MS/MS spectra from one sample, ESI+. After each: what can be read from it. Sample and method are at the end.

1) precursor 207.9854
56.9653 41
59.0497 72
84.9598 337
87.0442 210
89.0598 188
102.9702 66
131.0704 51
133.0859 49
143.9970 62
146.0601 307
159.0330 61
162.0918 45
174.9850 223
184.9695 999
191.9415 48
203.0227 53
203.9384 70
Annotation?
Reads as calcium adduct ion (CaC6H6N3OS+). Retention time: 0.7 min.

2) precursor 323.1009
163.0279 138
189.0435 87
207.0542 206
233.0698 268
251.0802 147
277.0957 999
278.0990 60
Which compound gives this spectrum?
Reads as metal adduct ion. Retention time: 0.7 min.

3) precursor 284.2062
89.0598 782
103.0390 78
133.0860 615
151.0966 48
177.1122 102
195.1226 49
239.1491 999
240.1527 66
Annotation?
[M+NH4]+ of C12H26O6; best candidate, uncertain: 3,6,9,12,15-Pentaoxaheptadecan-1-ol, CCOCCOCCOCCOCCOCCO. Retention time: 0.7 min.
Candidates for C12H26O6 [M+NH4]+, with the chance of each: 3,6,9,12,15-Pentaoxaheptadecan-1-ol, CCOCCOCCOCCOCCOCCO (0.55) | other (0.45)
Peak assignments: 89.0598 = C4H9O2+ | 103.0390 = C4H7O3+ | 151.0966 = C6H15O4+ | 195.1226 = C8H19O5+ | 239.1491 = C10H23O6+

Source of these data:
Species: Homo sapiens
Instrument: Q Exactive
Study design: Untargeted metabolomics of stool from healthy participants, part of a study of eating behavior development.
Sample metadata: method: C18 RP-UHPLC, Q Exactive, positive mode; clinical group: healthy; material: stool; extract: ethanol-water (9:1)
Project: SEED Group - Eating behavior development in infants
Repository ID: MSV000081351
